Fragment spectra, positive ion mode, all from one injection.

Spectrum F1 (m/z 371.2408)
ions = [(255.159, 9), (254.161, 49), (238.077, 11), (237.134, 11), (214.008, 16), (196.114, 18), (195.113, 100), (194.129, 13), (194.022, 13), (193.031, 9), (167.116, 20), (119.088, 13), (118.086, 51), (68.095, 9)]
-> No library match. No formula scored well. Fragments with one fitting formula: 118.086 C5H12NO2+. Retention 19 s.

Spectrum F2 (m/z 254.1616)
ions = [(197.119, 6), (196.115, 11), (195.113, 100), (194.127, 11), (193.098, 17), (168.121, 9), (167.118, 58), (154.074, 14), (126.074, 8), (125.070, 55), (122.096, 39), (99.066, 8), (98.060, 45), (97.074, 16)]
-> Tentatively Verpacamide A, NC(N)=NCCCC1NC(=O)C2CCCN2C1=O or a related isomer (C11H19N5O2, [M+H]+). Class: Carboxylic acids and derivatives. Estimated probability 0.63. Retention 49 s.
Peak assignments: m/z 195.113 C10H15N2O2+ (loss of CH5N3); m/z 194.127 C10H16N3O+ (loss of CH4N2O); m/z 167.118 C9H15N2O+ (loss of C2H5N3O); m/z 125.070 C6H9N2O+; m/z 122.096 C8H12N+; m/z 98.060 C5H8NO+
Possible structures for C11H19N5O2 [M+H]+ (probability): Verpacamide A, NC(N)=NCCCC1NC(=O)C2CCCN2C1=O 0.63; other 0.37

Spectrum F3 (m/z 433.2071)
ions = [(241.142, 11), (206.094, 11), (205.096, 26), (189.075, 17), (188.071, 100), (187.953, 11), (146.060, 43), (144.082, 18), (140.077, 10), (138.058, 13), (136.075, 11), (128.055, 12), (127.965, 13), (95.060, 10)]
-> C21H29N4O6+; most likely C21H28N4O6 as [M+H]+. No structure assigned. A better scan would help confirm this. Estimated probability 0.72. Retention 146 s.
Peak assignments: m/z 241.142 C13H21O4+; m/z 206.094 C15H12N+; m/z 205.096 C11H13N2O2+; m/z 188.071 C11H10NO2+; m/z 146.060 C9H8NO+; m/z 136.075 C8H10NO+; m/z 95.060 C5H7N2+
Possible structures for C21H28N4O6 [M+H]+ (probability): CC(C)C(NC(=O)C(N)CCC(=O)O)C(=O)NC(Cc1c[nH]c2ccccc12)C(=O)O 0.04; CC(C)(C)OC(=O)NC(CCC(=O)NC(Cc1c[nH]c2ccccc12)C(=O)O)C(N)=O 0.04; CC(C)C(NC(=O)C(N)CCC(=O)NC(Cc1c[nH]c2ccccc12)C(=O)O)C(=O)O (in silico) 0.03; CC(C)C(N)C(=O)NC(CCC(=O)O)C(=O)NC(Cc1c[nH]c2ccccc12)C(=O)O 0.03; other 0.86

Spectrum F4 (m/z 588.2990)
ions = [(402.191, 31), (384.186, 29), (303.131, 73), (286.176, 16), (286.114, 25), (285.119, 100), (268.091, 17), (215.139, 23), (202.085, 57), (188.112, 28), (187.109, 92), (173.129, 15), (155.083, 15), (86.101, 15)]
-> C24H42N7O10+; most likely C24H41N7O10 as [M+H]+. No structure assigned. A better scan would help confirm this. Estimated probability 0.88. Retention 161 s.
Peak assignments: m/z 215.139 C10H19N2O3+; m/z 173.129 C8H17N2O2+

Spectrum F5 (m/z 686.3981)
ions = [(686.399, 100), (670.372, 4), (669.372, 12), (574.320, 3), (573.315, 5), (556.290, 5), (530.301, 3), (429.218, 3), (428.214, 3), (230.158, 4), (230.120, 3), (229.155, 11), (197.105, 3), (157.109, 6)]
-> Tentatively CCC(C)C(NC(=O)C1CCCN1C(=O)C(Cc1ccccc1)NC(=O)C1CCCN1C(=O)CNC(=O)C(N)CCCNC(=N)N)C(=O)O or a related isomer (C33H51N9O7, [M+H]+). Estimated probability 0.58. Retention 222 s.
Peak assignments: m/z 686.399 precursor; m/z 669.372 C33H49N8O7+ (loss of NH3); m/z 429.218 C16H29N8O6+; m/z 229.155 C11H21N2O3+; m/z 197.105 C13H13N2+
Possible structures for C33H51N9O7 [M+H]+ (probability): CCC(C)C(NC(=O)C1CCCN1C(=O)C(Cc1ccccc1)NC(=O)C1CCCN1C(=O)CNC(=O)C(N)CCCNC(=N)N)C(=O)O 0.58; CC(C)CC(NC(=O)C1CCCN1C(=O)C(Cc1ccccc1)NC(=O)C1CCCN1C(=O)CNC(=O)C(N)CCCNC(=N)N)C(=O)O (in silico) 0.03; other 0.39

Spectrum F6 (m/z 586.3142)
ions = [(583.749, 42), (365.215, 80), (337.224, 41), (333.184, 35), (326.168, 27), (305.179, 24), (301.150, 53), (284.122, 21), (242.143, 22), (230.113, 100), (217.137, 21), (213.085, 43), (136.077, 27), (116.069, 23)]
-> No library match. No formula scored well. Fragments with one fitting formula: 116.069 C5H10NO2+. Retention 252 s.

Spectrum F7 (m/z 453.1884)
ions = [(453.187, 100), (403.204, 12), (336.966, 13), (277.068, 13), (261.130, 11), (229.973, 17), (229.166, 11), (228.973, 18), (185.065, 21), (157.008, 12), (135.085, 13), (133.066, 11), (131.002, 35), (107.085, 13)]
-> Ion formula probably C24H30NaO7+. Another ion of the same compound would help confirm this. Retention 350 s.

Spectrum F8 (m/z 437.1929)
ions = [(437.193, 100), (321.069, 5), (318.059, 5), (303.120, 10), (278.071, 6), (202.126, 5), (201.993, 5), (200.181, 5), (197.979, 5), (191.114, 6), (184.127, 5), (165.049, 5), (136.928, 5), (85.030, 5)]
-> The ion is C24H30NaO6+. Another ion of the same compound would help confirm this. Retention 366 s.

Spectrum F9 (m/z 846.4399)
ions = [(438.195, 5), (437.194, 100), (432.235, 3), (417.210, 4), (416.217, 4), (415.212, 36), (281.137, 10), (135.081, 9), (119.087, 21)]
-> Ion formula probably C48H64NO12+. Another ion of the same compound would help confirm this. Estimated probability 0.75. Retention 368 s.
Peak assignments: m/z 437.194 C26H29O6+; m/z 281.137 C15H21O5+; m/z 135.081 C9H11O+

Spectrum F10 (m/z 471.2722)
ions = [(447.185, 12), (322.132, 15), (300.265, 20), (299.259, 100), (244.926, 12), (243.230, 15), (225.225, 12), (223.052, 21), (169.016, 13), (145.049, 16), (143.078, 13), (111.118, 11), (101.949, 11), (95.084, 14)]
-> Likely the lipid LPG 15:0 (C21H43O9P, [M+H]+). Retention 381 s.

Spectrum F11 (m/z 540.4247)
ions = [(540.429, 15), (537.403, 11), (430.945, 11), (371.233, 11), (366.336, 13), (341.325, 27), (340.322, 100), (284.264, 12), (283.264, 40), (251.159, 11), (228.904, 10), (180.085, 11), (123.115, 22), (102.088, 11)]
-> Ion formula probably C31H58NO6+. Estimated probability 0.90. Retention 469 s.
Peak assignments: m/z 540.429 precursor; m/z 366.336 C23H44NO2+; m/z 340.322 C21H42NO2+; m/z 283.264 C18H35O2+; m/z 180.085 C6H14NO5+

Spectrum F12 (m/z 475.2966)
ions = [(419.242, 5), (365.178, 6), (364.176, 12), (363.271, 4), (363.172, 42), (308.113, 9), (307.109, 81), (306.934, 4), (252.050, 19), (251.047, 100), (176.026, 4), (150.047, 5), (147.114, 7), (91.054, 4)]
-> [M+H]+ of C28H43O4P; best candidate, uncertain: bis(2,4-ditert-butylphenyl) hydrogen phosphate, CC(C)(C)c1ccc(OP(=O)(O)Oc2ccc(C(C)(C)C)cc2C(C)(C)C)c(C(C)(C)C)c1. Estimated probability 0.67. Retention 504 s.
Peak assignments: m/z 363.172 C20H28O4P+; m/z 307.109 C16H20O4P+; m/z 91.054 C7H7+
Possible structures for C28H43O4P [M+H]+ (probability): bis(2,4-ditert-butylphenyl) hydrogen phosphate, CC(C)(C)c1ccc(OP(=O)(O)Oc2ccc(C(C)(C)C)cc2C(C)(C)C)c(C(C)(C)C)c1 0.67; other 0.33

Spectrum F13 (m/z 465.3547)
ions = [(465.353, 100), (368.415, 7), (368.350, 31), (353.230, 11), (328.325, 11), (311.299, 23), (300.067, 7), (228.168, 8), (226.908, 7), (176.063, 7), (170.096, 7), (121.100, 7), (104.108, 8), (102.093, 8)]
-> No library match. No formula scored well. Fragments with one fitting formula: 104.108 C5H14NO+. Commonly read as 104.108 (choline), though other structures fit. Retention 508 s.

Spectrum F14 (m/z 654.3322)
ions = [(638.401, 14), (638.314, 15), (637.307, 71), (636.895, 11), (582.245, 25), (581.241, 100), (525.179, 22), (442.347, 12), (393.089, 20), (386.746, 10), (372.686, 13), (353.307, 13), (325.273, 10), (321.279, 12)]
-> Ion formula probably C33H54NO8P2+. This spectrum alone may not be enough to confirm it. Estimated probability 0.64. Retention 522 s.
Peak assignments: m/z 637.307 C33H51O8P2+ (loss of NH3); m/z 581.241 C29H43O8P2+ (loss of C4H11N); m/z 525.179 C25H35O8P2+; m/z 325.273 C20H37O3+; m/z 321.279 C21H37O2+
Possible structures for C33H50O8P2 [M+NH4]+ (probability): CC(C)(C)c1ccc(OP2(=O)OCC3(CO2)COP(=O)(Oc2ccc(C(C)(C)C)cc2C(C)(C)C)OC3)c(C(C)(C)C)c1 0.30; other 0.70

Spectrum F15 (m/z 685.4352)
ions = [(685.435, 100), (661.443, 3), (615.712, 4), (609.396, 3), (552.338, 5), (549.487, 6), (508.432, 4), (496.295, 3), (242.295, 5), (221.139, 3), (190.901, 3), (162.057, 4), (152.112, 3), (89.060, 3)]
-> The ion is C42H63NaO4P+. Another ion of the same compound would help confirm this. Retention 570 s.

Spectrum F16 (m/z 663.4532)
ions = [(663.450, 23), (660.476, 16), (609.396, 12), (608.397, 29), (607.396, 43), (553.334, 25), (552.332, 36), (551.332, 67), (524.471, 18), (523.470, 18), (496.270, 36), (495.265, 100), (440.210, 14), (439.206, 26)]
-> [M+H]+ of C42H63O4P; best candidate, uncertain: Tris(2,4-di-tert-butylphenyl)phosphate, CC(C)(C)c1ccc(OP(=O)(Oc2ccc(C(C)(C)C)cc2C(C)(C)C)Oc2ccc(C(C)(C)C)cc2C(C)(C)C)c(C(C)(C)C)c1. Retention 575 s.

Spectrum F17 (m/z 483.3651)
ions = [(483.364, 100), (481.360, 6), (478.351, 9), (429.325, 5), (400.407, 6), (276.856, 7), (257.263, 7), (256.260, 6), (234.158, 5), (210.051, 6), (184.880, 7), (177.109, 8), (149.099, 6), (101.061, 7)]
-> Ion formula probably C26H52NaO6+. Another ion of the same compound would help confirm this. Retention 579 s.

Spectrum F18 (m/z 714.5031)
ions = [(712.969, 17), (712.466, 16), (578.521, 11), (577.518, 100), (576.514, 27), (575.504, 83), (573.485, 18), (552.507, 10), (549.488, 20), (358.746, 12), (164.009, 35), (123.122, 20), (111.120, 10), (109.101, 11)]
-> Ion formula probably C39H73NO8P+. A better scan would help confirm this. Estimated probability 0.66. Retention 587 s.
Peak assignments: m/z 577.518 C37H69O4+; m/z 575.504 C37H67O4+; m/z 573.485 C37H65O4+; m/z 549.488 C35H65O4+; m/z 109.101 C8H13+

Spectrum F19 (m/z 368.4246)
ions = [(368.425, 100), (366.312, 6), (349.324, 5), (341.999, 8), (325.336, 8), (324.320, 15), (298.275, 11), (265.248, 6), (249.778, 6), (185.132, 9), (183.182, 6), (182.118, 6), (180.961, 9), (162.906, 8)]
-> Ion formula probably C25H54N+. A better scan would help confirm this. Retention 594 s.

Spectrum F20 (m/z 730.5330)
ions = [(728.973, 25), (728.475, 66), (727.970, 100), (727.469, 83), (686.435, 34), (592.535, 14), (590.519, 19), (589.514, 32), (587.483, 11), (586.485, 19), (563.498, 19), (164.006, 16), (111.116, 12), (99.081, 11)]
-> Ion formula probably C40H77NO8P+. A better scan would help confirm this. Some main peaks are unassigned, so the spectrum may be mixed. Retention 603 s.

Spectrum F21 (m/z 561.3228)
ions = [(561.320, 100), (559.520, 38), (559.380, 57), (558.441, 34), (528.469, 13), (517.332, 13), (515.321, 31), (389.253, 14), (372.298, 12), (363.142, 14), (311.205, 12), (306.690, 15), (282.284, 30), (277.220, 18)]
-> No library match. No formula scored well. Losses from the precursor: CO2 to 517.332. Retention 605 s.

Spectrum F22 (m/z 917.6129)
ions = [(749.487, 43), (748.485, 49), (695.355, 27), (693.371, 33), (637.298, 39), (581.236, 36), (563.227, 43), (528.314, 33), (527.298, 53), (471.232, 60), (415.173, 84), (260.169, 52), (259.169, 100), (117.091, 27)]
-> [M+H]+ of C56H84O10; best candidate, uncertain: CC(C)(C)c1cc(CCC(=O)OCC(CO)(COC(=O)CCc2cc(C(C)(C)C)c(O)c(C(C)(C)C)c2)COC(=O)CCc2cc(C(C)(C)C)c(O)c(C(C)(C)C)c2)cc(C(C)(C)C)c1O. A better scan would help confirm this. Estimated probability 0.68. Retention 608 s.
Peak assignments: m/z 637.298 C36H45O10+; m/z 581.236 C32H37O10+; m/z 563.227 C32H35O9+; m/z 527.298 C31H43O7+; m/z 471.232 C34H31O2+; m/z 415.173 C23H27O7+; m/z 259.169 C17H23O2+; m/z 117.091 C6H13O2+
Possible structures for C56H84O10 [M+H]+ (probability): CC(C)(C)c1cc(CCC(=O)OCC(CO)(COC(=O)CCc2cc(C(C)(C)C)c(O)c(C(C)(C)C)c2)COC(=O)CCc2cc(C(C)(C)C)c(O)c(C(C)(C)C)c2)cc(C(C)(C)C)c1O 0.68; other 0.32

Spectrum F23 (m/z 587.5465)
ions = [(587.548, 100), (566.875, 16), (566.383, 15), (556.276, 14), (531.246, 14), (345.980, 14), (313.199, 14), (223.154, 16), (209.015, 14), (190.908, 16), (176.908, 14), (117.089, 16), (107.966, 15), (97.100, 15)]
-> Ion formula probably C36H72N2NaO2+. Another ion of the same compound would help confirm this. Some main peaks are unassigned, so the spectrum may be mixed. Retention 618 s.

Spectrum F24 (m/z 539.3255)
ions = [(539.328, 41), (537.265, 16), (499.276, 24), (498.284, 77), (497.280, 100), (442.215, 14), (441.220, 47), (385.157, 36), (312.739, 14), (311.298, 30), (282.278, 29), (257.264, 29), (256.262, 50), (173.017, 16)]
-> The ion is C31H49NaO4P+. Another ion of the same compound would help confirm this. Retention 623 s.

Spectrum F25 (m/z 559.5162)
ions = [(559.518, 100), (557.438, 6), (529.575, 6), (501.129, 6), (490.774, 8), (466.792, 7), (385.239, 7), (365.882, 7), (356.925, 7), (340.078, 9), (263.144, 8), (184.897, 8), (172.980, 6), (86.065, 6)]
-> Ion formula probably C34H68N2NaO2+. Another ion of the same compound would help confirm this. Retention 628 s.

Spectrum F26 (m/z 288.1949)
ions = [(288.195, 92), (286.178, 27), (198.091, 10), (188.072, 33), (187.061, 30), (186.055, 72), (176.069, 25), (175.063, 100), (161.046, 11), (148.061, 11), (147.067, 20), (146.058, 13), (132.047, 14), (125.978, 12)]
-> Ion formula probably C18H26NO2+. Retention 631 s.

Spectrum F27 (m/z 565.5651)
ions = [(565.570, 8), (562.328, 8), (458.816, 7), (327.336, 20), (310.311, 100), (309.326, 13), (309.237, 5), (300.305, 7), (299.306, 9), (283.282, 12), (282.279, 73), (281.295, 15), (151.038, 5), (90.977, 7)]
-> Ion formula probably C36H73N2O2+. Estimated probability 0.82. Retention 632 s.
Peak assignments: m/z 565.570 precursor; m/z 327.336 C20H43N2O+; m/z 310.311 C20H40NO+; m/z 309.326 C20H41N2+; m/z 299.306 C18H39N2O+; m/z 282.279 C18H36NO+; m/z 281.295 C18H37N2+
Possible structures for C36H72N2O2 [M+H]+ (probability): N-[2-(hexadecanoylamino)ethyl]octadecanamide, CCCCCCCCCCCCCCCCCC(=O)NCCNC(=O)CCCCCCCCCCCCCCC 0.29; N-[4-(hexadecanoylamino)butyl]hexadecanamide, CCCCCCCCCCCCCCCC(=O)NCCCCNC(=O)CCCCCCCCCCCCCCC 0.16; other 0.55

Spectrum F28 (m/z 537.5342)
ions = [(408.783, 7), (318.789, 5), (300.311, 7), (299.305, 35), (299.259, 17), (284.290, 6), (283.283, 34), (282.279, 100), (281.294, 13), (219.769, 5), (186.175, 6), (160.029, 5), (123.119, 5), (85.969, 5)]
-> C34H69N2O2+; most likely C34H68N2O2 as [M+H]+. No structure assigned. Estimated probability 0.80. Retention 635 s.
Peak assignments: m/z 299.305 C18H39N2O+; m/z 282.279 C18H36NO+; m/z 281.294 C18H37N2+
Possible structures for C34H68N2O2 [M+H]+ (probability): N-[2-(hexadecanoylamino)ethyl]hexadecanamide, CCCCCCCCCCCCCCCC(=O)NCCNC(=O)CCCCCCCCCCCCCCC 0.21; 2-hexyl-N-[2-(2-hexyldecanoylamino)ethyl]decanamide, CCCCCCCCC(CCCCCC)C(=O)NCCNC(=O)C(CCCCCC)CCCCCCCC 0.04; other 0.75

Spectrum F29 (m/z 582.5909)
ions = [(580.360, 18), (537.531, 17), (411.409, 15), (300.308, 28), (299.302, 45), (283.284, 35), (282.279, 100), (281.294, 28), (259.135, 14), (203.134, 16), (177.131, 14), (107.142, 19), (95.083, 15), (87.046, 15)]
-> The ion is C36H76N3O2+. Another ion of the same compound would help confirm this. Retention 636 s.

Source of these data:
Study organism: Homo sapiens
Mass spectrometer: maXis
Preparation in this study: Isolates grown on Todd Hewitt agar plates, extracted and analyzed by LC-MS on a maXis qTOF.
Medium: Todd Hewitt agar
Material: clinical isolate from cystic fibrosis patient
Data set: CF Strains Todd Hewitt Agar
Accession: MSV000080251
